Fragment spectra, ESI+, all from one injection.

{"spectrum": 1, "precursor_charge": "1+", "precursor_mz": 492.2086, "msms": [[207.0654, 75, "C11H11O4+"], [175.0390, 47, "C10H7O3+"], [163.0755, 27, "C10H11O2+"], [163.0393, 13, "C9H7O3+"], [153.0548, 6, "C8H9O3+"], [151.0395, 6, "C8H7O3+"], [147.0443, 16, "C9H7O2+"], [133.0650, 13, "C9H9O+"], [133.0498, 7, "C5H9O4+"], [131.0493, 54, "C9H7O+"], [124.0395, 100], [119.0496, 16, "C8H7O+"], [115.0394, 12, "C5H7O3+"], [97.0289, 16, "C5H5O2+"], [91.0545, 6, "C7H7+"], [87.0447, 9, "C4H7O2+"], [85.0292, 10, "C4H5O2+"], [69.0344, 15, "C4H5O+"]]}
-> Best ion formula, uncertain: C21H34NO12+. Confidence 0.72. RT 51 s.

{"spectrum": 2, "precursor_charge": "1+", "precursor_mz": 671.1581, "msms": [[671.1580, 100, "C30H32NaO16+ precursor"], [555.1511, 17], [537.1382, 32], [199.0377, 14, "C10H8NaO3+"], [177.0547, 82, "C10H9O3+"], [170.1882, 7], [145.0288, 43, "C9H5O2+"], [99.0474, 7], [55.0018, 5]]}
-> Best ion formula, uncertain: C30H32NaO16+. Confidence 0.50. RT 111 s.

{"spectrum": 3, "precursor_charge": "1+", "precursor_mz": 346.2603, "msms": [[293.2122, 9, "C18H29O3+ (2 H2O + NH3 lost)"], [275.2024, 21, "C18H27O2+ (H9NO3 lost)"], [189.1124, 10, "C9H17O4+ (C9H19NO lost)"], [173.1181, 100, "C9H17O3+ (C9H19NO2 lost)"], [155.1071, 13, "C9H15O2+ (C9H21NO3 lost)"], [125.0968, 12, "C8H13O+"], [119.0866, 7, "C9H11+"], [109.1020, 49, "C8H13+"], [107.0864, 14, "C8H11+"], [97.1023, 11, "C7H13+"], [95.0864, 10, "C7H11+"], [93.0707, 9, "C7H9+"], [83.0867, 7, "C6H11+"], [81.0709, 9, "C6H9+"], [79.0552, 7, "C6H7+"], [69.0710, 8, "C5H9+"], [67.0554, 32], [55.0553, 7, "C4H7+"]]}
-> Likely formula C18H32O5 ([M+NH4]+, ion C18H36NO5+). Confidence 0.86. RT 151 s.

{"spectrum": 4, "precursor_mz": 204.1245, "msms": [[204.1235, 51, "C9H18NO4+ precursor"], [187.0976, 15, "C9H15O4+ (NH3 lost)"], [186.0755, 10], [168.0654, 20], [163.0977, 28, "C7H15O4+ (C2H3N lost)"], [162.1034, 10], [146.0707, 8], [144.0653, 9, "C6H10NO3+ (C3H8O lost)"], [138.0548, 17, "C7H8NO2+ (C2H10O2 lost)"], [136.0864, 8], [126.0551, 43, "C6H8NO2+ (C3H10O2 lost)"], [122.0714, 20], [114.0552, 86, "C5H8NO2+ (C4H10O2 lost)"], [110.0603, 13, "C6H8NO+ (C3H10O3 lost)"], [97.0288, 87, "C5H5O2+ (C4H13NO2 lost)"], [96.0449, 100, "C5H6NO+ (C4H12O3 lost)"], [84.0450, 20, "C4H6NO+ (C5H12O3 lost)"], [68.0502, 30, "C4H6N+ (C5H12O4 lost)"]]}
-> Best ion formula, uncertain: C9H18NO4+. Confidence 0.85. RT 446 s.

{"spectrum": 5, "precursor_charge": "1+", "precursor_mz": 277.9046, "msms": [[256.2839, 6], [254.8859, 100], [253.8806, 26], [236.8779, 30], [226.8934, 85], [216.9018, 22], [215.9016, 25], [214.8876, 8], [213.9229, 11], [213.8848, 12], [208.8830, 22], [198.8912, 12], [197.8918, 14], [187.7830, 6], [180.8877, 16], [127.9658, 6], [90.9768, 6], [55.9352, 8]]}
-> Likely inorganic or metal-containing ion. Confidence 0.80. RT 518 s.

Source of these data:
Sample origin: Solanum tuberosum
MS platform: Orbitrap
This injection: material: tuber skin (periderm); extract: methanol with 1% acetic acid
